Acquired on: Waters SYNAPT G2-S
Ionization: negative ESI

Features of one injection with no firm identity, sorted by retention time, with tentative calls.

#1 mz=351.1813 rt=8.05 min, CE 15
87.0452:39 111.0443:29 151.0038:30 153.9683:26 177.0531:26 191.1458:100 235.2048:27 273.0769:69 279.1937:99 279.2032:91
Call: No confident formula. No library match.

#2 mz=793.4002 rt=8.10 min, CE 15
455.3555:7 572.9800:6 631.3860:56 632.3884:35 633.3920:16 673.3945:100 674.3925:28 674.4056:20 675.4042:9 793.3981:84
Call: Tentatively Betavulgaroside IV, CC1(C)CCC2(C(=O)O)CCC3(C)C(=CCC4C5(C)CCC(OC6OC(C(=O)O)C(O)C(OC(OCC(=O)O)C(O)C(=O)O)C6O)C(C)(C)C5CCC43C)C2C1 or a related isomer (C41H62O15, [M-H]-). Likely class: Prenol lipids.
Candidates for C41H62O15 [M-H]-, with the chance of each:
- Betavulgaroside IV, CC1(C)CCC2(C(=O)O)CCC3(C)C(=CCC4C5(C)CCC(OC6OC(C(=O)O)C(O)C(OC(OCC(=O)O)C(O)C(=O)O)C6O)C(C)(C)C5CCC43C)C2C1 (0.61)
- none of these (0.39)
Annotated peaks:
- 455.3555 C30H47O3-
- 673.3945 C38H57O10-
- 793.3981 C41H61O15- precursor

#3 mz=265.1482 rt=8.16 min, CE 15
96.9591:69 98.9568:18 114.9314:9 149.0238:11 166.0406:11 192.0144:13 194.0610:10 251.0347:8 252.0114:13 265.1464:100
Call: Best ion formula, uncertain: C12H25O4S-.

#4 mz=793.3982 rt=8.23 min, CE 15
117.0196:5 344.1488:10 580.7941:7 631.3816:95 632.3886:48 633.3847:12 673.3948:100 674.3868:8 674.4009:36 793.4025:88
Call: Tentatively Betavulgaroside IV, CC1(C)CCC2(C(=O)O)CCC3(C)C(=CCC4C5(C)CCC(OC6OC(C(=O)O)C(O)C(OC(OCC(=O)O)C(O)C(=O)O)C6O)C(C)(C)C5CCC43C)C2C1 or a related isomer (C41H62O15, [M-H]-). Likely class: Prenol lipids.
Candidates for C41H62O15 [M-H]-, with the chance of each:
- Betavulgaroside IV, CC1(C)CCC2(C(=O)O)CCC3(C)C(=CCC4C5(C)CCC(OC6OC(C(=O)O)C(O)C(OC(OCC(=O)O)C(O)C(=O)O)C6O)C(C)(C)C5CCC43C)C2C1 (0.63)
- none of these (0.37)
Annotated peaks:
- 117.0196 C4H5O4-
- 631.3816 C36H55O9-
- 673.3948 C38H57O10-
- 793.4025 C41H61O15- precursor

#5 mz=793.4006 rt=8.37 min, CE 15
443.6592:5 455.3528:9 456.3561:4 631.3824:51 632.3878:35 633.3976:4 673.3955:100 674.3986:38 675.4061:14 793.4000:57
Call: Tentatively Betavulgaroside IV, CC1(C)CCC2(C(=O)O)CCC3(C)C(=CCC4C5(C)CCC(OC6OC(C(=O)O)C(O)C(OC(OCC(=O)O)C(O)C(=O)O)C6O)C(C)(C)C5CCC43C)C2C1 or a related isomer (C41H62O15, [M-H]-). Likely class: Prenol lipids.
Candidates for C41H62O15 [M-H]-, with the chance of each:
- Betavulgaroside IV, CC1(C)CCC2(C(=O)O)CCC3(C)C(=CCC4C5(C)CCC(OC6OC(C(=O)O)C(O)C(OC(OCC(=O)O)C(O)C(=O)O)C6O)C(C)(C)C5CCC43C)C2C1 (0.63)
- none of these (0.37)
Annotated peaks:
- 455.3528 C30H47O3-
- 631.3824 C36H55O9-
- 673.3955 C38H57O10-
- 675.4061 C38H59O10-
- 793.4000 C41H61O15- precursor

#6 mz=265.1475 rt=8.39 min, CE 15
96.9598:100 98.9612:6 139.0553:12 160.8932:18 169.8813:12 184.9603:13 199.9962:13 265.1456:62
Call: Best ion formula, uncertain: C12H25O4S-. Likely class: Organic sulfuric acids and derivatives.
Candidates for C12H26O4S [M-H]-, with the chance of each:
- Dodecyl sulfate, CCCCCCCCCCCCOS(=O)(=O)O (0.29)
- none of these (0.71)
Annotated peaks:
- 96.9598 HO4S-
- 265.1456 C12H25O4S- precursor

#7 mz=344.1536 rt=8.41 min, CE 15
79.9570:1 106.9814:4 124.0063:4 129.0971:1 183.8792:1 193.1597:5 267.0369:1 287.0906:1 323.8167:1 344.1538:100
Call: Ion C16H26NO5S-, likely [M-H]- of C16H27NO5S; structure open. A better scan would help confirm this.
Annotated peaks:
- 106.9814 C2H3O3S-
- 124.0063 C2H6NO3S-
- 193.1597 C13H21O-
- 344.1538 C16H26NO5S- precursor

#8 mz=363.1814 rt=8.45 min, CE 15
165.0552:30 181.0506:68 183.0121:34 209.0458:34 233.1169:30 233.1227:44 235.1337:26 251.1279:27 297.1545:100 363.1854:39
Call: Best ion formula, uncertain: C20H27O6-.
Annotated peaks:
- 165.0552 C9H9O3-
- 181.0506 C9H9O4-
- 209.0458 C10H9O5-
- 233.1169 C14H17O3-
- 235.1337 C14H19O3-
- 251.1279 C14H19O4-
- 363.1854 C20H27O6- precursor

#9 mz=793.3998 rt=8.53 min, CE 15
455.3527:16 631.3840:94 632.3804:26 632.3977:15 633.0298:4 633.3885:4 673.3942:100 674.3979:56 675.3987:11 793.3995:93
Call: Tentatively Betavulgaroside IV, CC1(C)CCC2(C(=O)O)CCC3(C)C(=CCC4C5(C)CCC(OC6OC(C(=O)O)C(O)C(OC(OCC(=O)O)C(O)C(=O)O)C6O)C(C)(C)C5CCC43C)C2C1 or a related isomer (C41H62O15, [M-H]-). Likely class: Prenol lipids.
Candidates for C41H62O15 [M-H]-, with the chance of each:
- Betavulgaroside IV, CC1(C)CCC2(C(=O)O)CCC3(C)C(=CCC4C5(C)CCC(OC6OC(C(=O)O)C(O)C(OC(OCC(=O)O)C(O)C(=O)O)C6O)C(C)(C)C5CCC43C)C2C1 (0.64)
- none of these (0.36)
Annotated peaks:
- 455.3527 C30H47O3-
- 631.3840 C36H55O9-
- 673.3942 C38H57O10-
- 793.3995 C41H61O15- precursor

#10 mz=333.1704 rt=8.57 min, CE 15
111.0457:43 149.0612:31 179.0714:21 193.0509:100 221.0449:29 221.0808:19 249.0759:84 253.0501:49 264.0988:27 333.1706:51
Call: Best ion formula, uncertain: C19H25O5-.
Annotated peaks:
- 111.0457 C6H7O2-
- 149.0612 C9H9O2-
- 179.0714 C10H11O3-
- 193.0509 C10H9O4-
- 221.0449 C11H9O5-
- 221.0808 C12H13O4-
- 249.0759 C13H13O5- loss of C6H12
- 333.1706 C19H25O5- precursor

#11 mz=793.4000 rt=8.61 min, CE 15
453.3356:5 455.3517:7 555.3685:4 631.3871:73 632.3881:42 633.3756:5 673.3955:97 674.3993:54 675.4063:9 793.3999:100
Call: Tentatively Betavulgaroside IV, CC1(C)CCC2(C(=O)O)CCC3(C)C(=CCC4C5(C)CCC(OC6OC(C(=O)O)C(O)C(OC(OCC(=O)O)C(O)C(=O)O)C6O)C(C)(C)C5CCC43C)C2C1 or a related isomer (C41H62O15, [M-H]-). Likely class: Prenol lipids.
Candidates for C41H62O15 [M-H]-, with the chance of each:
- Betavulgaroside IV, CC1(C)CCC2(C(=O)O)CCC3(C)C(=CCC4C5(C)CCC(OC6OC(C(=O)O)C(O)C(OC(OCC(=O)O)C(O)C(=O)O)C6O)C(C)(C)C5CCC43C)C2C1 (0.64)
- none of these (0.36)
Annotated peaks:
- 453.3356 C30H45O3-
- 455.3517 C30H47O3-
- 673.3955 C38H57O10-
- 675.4063 C38H59O10-
- 793.3999 C41H61O15- precursor

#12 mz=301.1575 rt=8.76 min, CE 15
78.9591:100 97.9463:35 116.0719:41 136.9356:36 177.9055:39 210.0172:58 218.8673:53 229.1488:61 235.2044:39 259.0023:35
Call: Best ion formula, uncertain: C15H26O4P-. A better scan would help confirm this. Some main peaks are unassigned, so the spectrum may be mixed.

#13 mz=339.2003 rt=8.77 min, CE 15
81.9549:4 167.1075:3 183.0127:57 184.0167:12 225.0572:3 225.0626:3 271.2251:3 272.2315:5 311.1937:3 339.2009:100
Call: Ion C19H31O3S-, likely [M-H]- of C19H32O3S; structure open.
Candidates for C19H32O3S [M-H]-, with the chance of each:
- 4-tridecylbenzenesulfonic acid, CCCCCCCCCCCCCc1ccc(S(=O)(=O)O)cc1 (0.29)
- 4-tridecan-3-ylbenzenesulfonic acid, CCCCCCCCCCC(CC)c1ccc(S(=O)(=O)O)cc1 (0.04)
- none of these (0.67)
Annotated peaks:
- 167.1075 C10H15O2-
- 183.0127 C8H7O3S-
- 225.0572 C11H13O3S-
- 339.2009 C19H31O3S- precursor

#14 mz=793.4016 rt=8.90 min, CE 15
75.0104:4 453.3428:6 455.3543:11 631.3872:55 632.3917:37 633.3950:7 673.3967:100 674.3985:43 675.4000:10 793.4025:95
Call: Tentatively Betavulgaroside IV, CC1(C)CCC2(C(=O)O)CCC3(C)C(=CCC4C5(C)CCC(OC6OC(C(=O)O)C(O)C(OC(OCC(=O)O)C(O)C(=O)O)C6O)C(C)(C)C5CCC43C)C2C1 or a related isomer (C41H62O15, [M-H]-). Likely class: Prenol lipids.
Candidates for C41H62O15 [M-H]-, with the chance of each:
- Betavulgaroside IV, CC1(C)CCC2(C(=O)O)CCC3(C)C(=CCC4C5(C)CCC(OC6OC(C(=O)O)C(O)C(OC(OCC(=O)O)C(O)C(=O)O)C6O)C(C)(C)C5CCC43C)C2C1 (0.64)
- none of these (0.36)
Annotated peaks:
- 453.3428 C23H49O8-
- 455.3543 C30H47O3-
- 673.3967 C38H57O10-
- 793.4025 C41H61O15- precursor

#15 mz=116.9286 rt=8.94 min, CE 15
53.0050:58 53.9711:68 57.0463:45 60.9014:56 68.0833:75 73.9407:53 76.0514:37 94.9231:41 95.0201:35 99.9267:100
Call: No confident formula. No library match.

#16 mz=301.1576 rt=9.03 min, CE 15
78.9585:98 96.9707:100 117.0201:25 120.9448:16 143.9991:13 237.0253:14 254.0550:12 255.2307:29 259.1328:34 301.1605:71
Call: Best ion formula, uncertain: C15H26O4P-.
Candidates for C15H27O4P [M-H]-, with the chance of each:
- farnesyl monophosphate, CC(C)=CCCC(C)=CCCC(C)=CCOP(=O)(O)O (0.43)
- none of these (0.57)
Annotated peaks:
- 78.9585 O3P-
- 96.9707 H2O4P-
- 301.1605 C15H26O4P- precursor

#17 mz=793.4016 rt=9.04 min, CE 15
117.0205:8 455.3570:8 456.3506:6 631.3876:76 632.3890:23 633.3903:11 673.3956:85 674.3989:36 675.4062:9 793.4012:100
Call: Tentatively Betavulgaroside IV, CC1(C)CCC2(C(=O)O)CCC3(C)C(=CCC4C5(C)CCC(OC6OC(C(=O)O)C(O)C(OC(OCC(=O)O)C(O)C(=O)O)C6O)C(C)(C)C5CCC43C)C2C1 or a related isomer (C41H62O15, [M-H]-). Likely class: Prenol lipids.
Candidates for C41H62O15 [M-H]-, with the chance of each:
- Betavulgaroside IV, CC1(C)CCC2(C(=O)O)CCC3(C)C(=CCC4C5(C)CCC(OC6OC(C(=O)O)C(O)C(OC(OCC(=O)O)C(O)C(=O)O)C6O)C(C)(C)C5CCC43C)C2C1 (0.64)
- none of these (0.36)
Annotated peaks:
- 117.0205 C4H5O4-
- 455.3570 C30H47O3-
- 673.3956 C38H57O10-
- 675.4062 C38H59O10-
- 793.4012 C41H61O15- precursor

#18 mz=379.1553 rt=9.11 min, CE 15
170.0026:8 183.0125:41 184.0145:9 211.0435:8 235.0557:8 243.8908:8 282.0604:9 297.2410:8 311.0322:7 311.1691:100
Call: Ion C18H28NaO5S-, likely [M-H+HCOONa]- of C17H28O3S; structure open. This ion alone may not settle the call.
Annotated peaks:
- 183.0125 C8H7O3S-
- 211.0435 C10H11O3S-

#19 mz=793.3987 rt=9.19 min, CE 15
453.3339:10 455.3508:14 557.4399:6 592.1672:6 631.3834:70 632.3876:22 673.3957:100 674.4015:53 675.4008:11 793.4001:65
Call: Tentatively Betavulgaroside IV, CC1(C)CCC2(C(=O)O)CCC3(C)C(=CCC4C5(C)CCC(OC6OC(C(=O)O)C(O)C(OC(OCC(=O)O)C(O)C(=O)O)C6O)C(C)(C)C5CCC43C)C2C1 or a related isomer (C41H62O15, [M-H]-). Likely class: Prenol lipids.
Candidates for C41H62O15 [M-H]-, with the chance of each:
- Betavulgaroside IV, CC1(C)CCC2(C(=O)O)CCC3(C)C(=CCC4C5(C)CCC(OC6OC(C(=O)O)C(O)C(OC(OCC(=O)O)C(O)C(=O)O)C6O)C(C)(C)C5CCC43C)C2C1 (0.63)
- none of these (0.37)
Annotated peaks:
- 453.3339 C30H45O3-
- 455.3508 C30H47O3-
- 631.3834 C36H55O9-
- 673.3957 C38H57O10-
- 793.4001 C41H61O15- precursor

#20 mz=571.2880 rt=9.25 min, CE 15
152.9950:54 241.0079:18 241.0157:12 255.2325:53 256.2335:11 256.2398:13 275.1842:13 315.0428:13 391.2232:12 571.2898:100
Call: Probably LPI 16:0, C25H49O12P, as [M-H]-.
Annotated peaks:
- 152.9950 C3H6O5P-
- 255.2325 C16H31O2-
- 275.1842 C14H27O5-
- 391.2232 C19H36O6P-
- 571.2898 C25H48O12P- precursor

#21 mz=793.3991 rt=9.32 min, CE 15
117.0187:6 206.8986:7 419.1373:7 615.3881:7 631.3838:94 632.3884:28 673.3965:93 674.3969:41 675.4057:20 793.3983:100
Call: Tentatively Betavulgaroside IV, CC1(C)CCC2(C(=O)O)CCC3(C)C(=CCC4C5(C)CCC(OC6OC(C(=O)O)C(O)C(OC(OCC(=O)O)C(O)C(=O)O)C6O)C(C)(C)C5CCC43C)C2C1 or a related isomer (C41H62O15, [M-H]-). Likely class: Prenol lipids.
Candidates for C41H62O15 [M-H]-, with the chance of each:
- Betavulgaroside IV, CC1(C)CCC2(C(=O)O)CCC3(C)C(=CCC4C5(C)CCC(OC6OC(C(=O)O)C(O)C(OC(OCC(=O)O)C(O)C(=O)O)C6O)C(C)(C)C5CCC43C)C2C1 (0.62)
- none of these (0.38)
Annotated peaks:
- 117.0187 C4H5O4-
- 615.3881 C36H55O8-
- 631.3838 C36H55O9-
- 673.3965 C38H57O10-
- 675.4057 C38H59O10-
- 793.3983 C41H61O15- precursor

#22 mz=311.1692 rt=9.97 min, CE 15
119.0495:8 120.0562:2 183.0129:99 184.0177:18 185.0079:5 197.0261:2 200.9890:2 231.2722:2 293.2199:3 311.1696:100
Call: Ion C17H27O3S-, likely [M-H]- of C17H28O3S; structure open. Likely class: Benzene and substituted derivatives. A better scan would help confirm this.
Candidates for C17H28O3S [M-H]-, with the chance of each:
- 4-undecan-3-ylbenzenesulfonic acid, CCCCCCCCC(CC)c1ccc(S(=O)(=O)O)cc1 (0.05)
- 4-undecan-6-ylbenzenesulfonic acid, CCCCCC(CCCCC)c1ccc(S(=O)(=O)O)cc1 (0.04)
- C11-LAS, CCCCCCC(CCCC)c1ccc(S(=O)(=O)O)cc1 (0.03)
- 4-undecan-4-ylbenzenesulfonic acid, CCCCCCCC(CCC)c1ccc(S(=O)(=O)O)cc1 (in silico) (0.03)
- none of these (0.85)
Annotated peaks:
- 119.0495 C8H7O-
- 183.0129 C8H7O3S-
- 311.1696 C17H27O3S- precursor

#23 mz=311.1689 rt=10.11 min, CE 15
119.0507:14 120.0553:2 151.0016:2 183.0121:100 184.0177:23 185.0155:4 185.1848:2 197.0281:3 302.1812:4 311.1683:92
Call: Ion C17H27O3S-, likely [M-H]- of C17H28O3S; structure open. Likely class: Benzene and substituted derivatives. A better scan would help confirm this.
Candidates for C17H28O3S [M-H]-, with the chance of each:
- 4-undecan-3-ylbenzenesulfonic acid, CCCCCCCCC(CC)c1ccc(S(=O)(=O)O)cc1 (0.05)
- 4-undecan-6-ylbenzenesulfonic acid, CCCCCC(CCCCC)c1ccc(S(=O)(=O)O)cc1 (0.04)
- C11-LAS, CCCCCCC(CCCC)c1ccc(S(=O)(=O)O)cc1 (0.03)
- 4-undecan-4-ylbenzenesulfonic acid, CCCCCCCC(CCC)c1ccc(S(=O)(=O)O)cc1 (in silico) (0.03)
- none of these (0.85)
Annotated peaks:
- 119.0507 C8H7O-
- 183.0121 C8H7O3S-
- 311.1683 C17H27O3S- precursor

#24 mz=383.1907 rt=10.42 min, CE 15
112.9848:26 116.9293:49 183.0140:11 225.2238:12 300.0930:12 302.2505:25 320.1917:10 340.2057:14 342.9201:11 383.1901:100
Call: No confident formula. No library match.

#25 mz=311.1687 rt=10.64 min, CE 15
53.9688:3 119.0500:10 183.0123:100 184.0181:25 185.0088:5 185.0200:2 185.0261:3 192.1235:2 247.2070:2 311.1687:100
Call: Ion C17H27O3S-, likely [M-H]- of C17H28O3S; structure open. Likely class: Benzene and substituted derivatives. A better scan would help confirm this.
Candidates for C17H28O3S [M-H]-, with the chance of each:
- 4-undecan-3-ylbenzenesulfonic acid, CCCCCCCCC(CC)c1ccc(S(=O)(=O)O)cc1 (0.05)
- 4-undecan-6-ylbenzenesulfonic acid, CCCCCC(CCCCC)c1ccc(S(=O)(=O)O)cc1 (0.04)
- C11-LAS, CCCCCCC(CCCC)c1ccc(S(=O)(=O)O)cc1 (0.03)
- 4-undecan-4-ylbenzenesulfonic acid, CCCCCCCC(CCC)c1ccc(S(=O)(=O)O)cc1 (in silico) (0.03)
- none of these (0.85)
Annotated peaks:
- 119.0500 C8H7O-
- 183.0123 C8H7O3S-
- 311.1687 C17H27O3S- precursor

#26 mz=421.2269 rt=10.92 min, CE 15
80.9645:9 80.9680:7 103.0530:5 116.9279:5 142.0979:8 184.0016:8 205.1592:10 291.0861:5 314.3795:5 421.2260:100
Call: Composition C20H37O7S-; not identified further. A better scan would help confirm this.

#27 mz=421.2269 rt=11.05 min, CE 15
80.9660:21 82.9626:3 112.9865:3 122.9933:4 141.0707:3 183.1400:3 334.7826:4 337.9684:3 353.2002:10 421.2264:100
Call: Tentatively Docusate, CCCCC(CC)COC(=O)CC(C(=O)OCC(CC)CCCC)S(=O)(=O)O (C20H38O7S, [M-H]-). Likely class: Fatty Acyls.
Candidates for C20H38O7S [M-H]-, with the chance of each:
- Docusate, CCCCC(CC)COC(=O)CC(C(=O)OCC(CC)CCCC)S(=O)(=O)O (0.56)
- none of these (0.44)
Annotated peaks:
- 80.9660 HO3S-
- 122.9933 C2H3O6-
- 141.0707 C11H9-
- 183.1400 C11H19O2-
- 421.2264 C20H37O7S- precursor

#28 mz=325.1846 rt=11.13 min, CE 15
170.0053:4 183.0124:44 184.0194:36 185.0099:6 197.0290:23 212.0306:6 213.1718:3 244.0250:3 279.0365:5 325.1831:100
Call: Tentatively 4-dodecan-6-ylbenzenesulfonic acid, CCCCCCC(CCCCC)c1ccc(S(=O)(=O)O)cc1 or a related isomer (C18H30O3S, [M-H]-). Likely class: Benzene and substituted derivatives.
Candidates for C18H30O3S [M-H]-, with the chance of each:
- 4-dodecan-3-ylbenzenesulfonic acid, CCCCCCCCCC(CC)c1ccc(S(=O)(=O)O)cc1 (0.30)
- 4-dodecan-2-ylbenzenesulfonic acid, CCCCCCCCCCC(C)c1ccc(S(=O)(=O)O)cc1 (0.09)
- 4-dodecan-6-ylbenzenesulfonic acid, CCCCCCC(CCCCC)c1ccc(S(=O)(=O)O)cc1 (0.03)
- 4-(4,6,8-trimethylnonan-3-yl)benzenesulfonic acid, CCC(c1ccc(S(=O)(=O)O)cc1)C(C)CC(C)CC(C)C (0.03)
- none of these (0.55)
Annotated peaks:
- 183.0124 C8H7O3S-
- 197.0290 C9H9O3S-
- 325.1831 C18H29O3S- precursor

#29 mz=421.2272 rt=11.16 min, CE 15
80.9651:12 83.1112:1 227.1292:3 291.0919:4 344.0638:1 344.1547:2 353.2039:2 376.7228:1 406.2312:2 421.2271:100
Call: Tentatively Docusate, CCCCC(CC)COC(=O)CC(C(=O)OCC(CC)CCCC)S(=O)(=O)O (C20H38O7S, [M-H]-). Likely class: Fatty Acyls.
Candidates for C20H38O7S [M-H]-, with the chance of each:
- Docusate, CCCCC(CC)COC(=O)CC(C(=O)OCC(CC)CCCC)S(=O)(=O)O (0.56)
- 1,4-di(octan-2-yloxy)-1,4-dioxobutane-2-sulfonic acid, CCCCCCC(C)OC(=O)CC(C(=O)OC(C)CCCCCC)S(=O)(=O)O (0.04)
- 1,4-dioctoxy-1,4-dioxobutane-2-sulfonic acid, CCCCCCCCOC(=O)CC(C(=O)OCCCCCCCC)S(=O)(=O)O (0.03)
- none of these (0.37)
Annotated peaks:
- 80.9651 HO3S-
- 227.1292 C12H19O4-
- 291.0919 C12H19O6S-
- 421.2271 C20H37O7S- precursor

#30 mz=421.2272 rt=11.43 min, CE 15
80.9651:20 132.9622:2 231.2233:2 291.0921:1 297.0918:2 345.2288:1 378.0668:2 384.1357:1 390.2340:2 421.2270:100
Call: Tentatively Docusate, CCCCC(CC)COC(=O)CC(C(=O)OCC(CC)CCCC)S(=O)(=O)O (C20H38O7S, [M-H]-). Likely class: Fatty Acyls.
Candidates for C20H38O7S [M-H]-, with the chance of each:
- Docusate, CCCCC(CC)COC(=O)CC(C(=O)OCC(CC)CCCC)S(=O)(=O)O (0.56)
- 1,4-dioctoxy-1,4-dioxobutane-2-sulfonic acid, CCCCCCCCOC(=O)CC(C(=O)OCCCCCCCC)S(=O)(=O)O (0.07)
- 1,4-di(octan-2-yloxy)-1,4-dioxobutane-2-sulfonic acid, CCCCCCC(C)OC(=O)CC(C(=O)OC(C)CCCCCC)S(=O)(=O)O (0.06)
- none of these (0.31)
Annotated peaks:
- 80.9651 HO3S-
- 291.0921 C12H19O6S-
- 345.2288 C18H33O6- loss of C2H4OS
- 421.2270 C20H37O7S- precursor

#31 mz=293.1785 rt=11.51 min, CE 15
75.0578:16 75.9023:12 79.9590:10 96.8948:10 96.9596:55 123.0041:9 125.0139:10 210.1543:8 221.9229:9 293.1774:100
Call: Best ion formula, uncertain: C14H29O4S-.

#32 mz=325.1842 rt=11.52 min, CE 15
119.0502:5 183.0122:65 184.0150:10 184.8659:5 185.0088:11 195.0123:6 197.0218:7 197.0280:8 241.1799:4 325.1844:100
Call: Ion C18H29O3S-, likely [M-H]- of C18H30O3S; structure open. Likely class: Benzene and substituted derivatives. A better scan would help confirm this.
Candidates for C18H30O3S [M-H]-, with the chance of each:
- Dodecylbenzenesulfonic acid, CCCCCCCCCCCCc1ccc(S(=O)(=O)O)cc1 (0.29)
- 4-dodecan-3-ylbenzenesulfonic acid, CCCCCCCCCC(CC)c1ccc(S(=O)(=O)O)cc1 (0.17)
- none of these (0.54)
Annotated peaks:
- 119.0502 C8H7O-
- 183.0122 C8H7O3S-
- 197.0280 C9H9O3S-
- 241.1799 C14H25O3- loss of C4H4S
- 325.1844 C18H29O3S- precursor

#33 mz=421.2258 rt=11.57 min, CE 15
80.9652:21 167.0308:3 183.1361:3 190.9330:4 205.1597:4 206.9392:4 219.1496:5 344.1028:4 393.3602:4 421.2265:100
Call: Tentatively Docusate, CCCCC(CC)COC(=O)CC(C(=O)OCC(CC)CCCC)S(=O)(=O)O (C20H38O7S, [M-H]-).

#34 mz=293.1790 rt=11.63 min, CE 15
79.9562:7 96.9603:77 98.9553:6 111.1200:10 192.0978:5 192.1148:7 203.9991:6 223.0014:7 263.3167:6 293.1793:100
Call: Tentatively Myristyl sulfate, CCCCCCCCCCCCCCOS(=O)(=O)O or a related isomer (C14H30O4S, [M-H]-). Likely class: Organic sulfuric acids and derivatives.
Candidates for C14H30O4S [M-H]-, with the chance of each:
- sodium-tetradecyl-sulfate, CCCCC(CC)CCC(CC(C)C)OS(=O)(=O)O (0.30)
- Myristyl sulfate, CCCCCCCCCCCCCCOS(=O)(=O)O (0.18)
- 7-methyltridecyl hydrogen sulfate, CCCCCCC(C)CCCCCCOS(=O)(=O)O (0.07)
- 12-methyltridecyl hydrogen sulfate, CC(C)CCCCCCCCCCCOS(=O)(=O)O (0.05)
- 3-methyltridecyl hydrogen sulfate, CCCCCCCCCCC(C)CCOS(=O)(=O)O (0.05)
- none of these (0.35)
Annotated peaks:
- 96.9603 HO4S-
- 293.1793 C14H29O4S- precursor
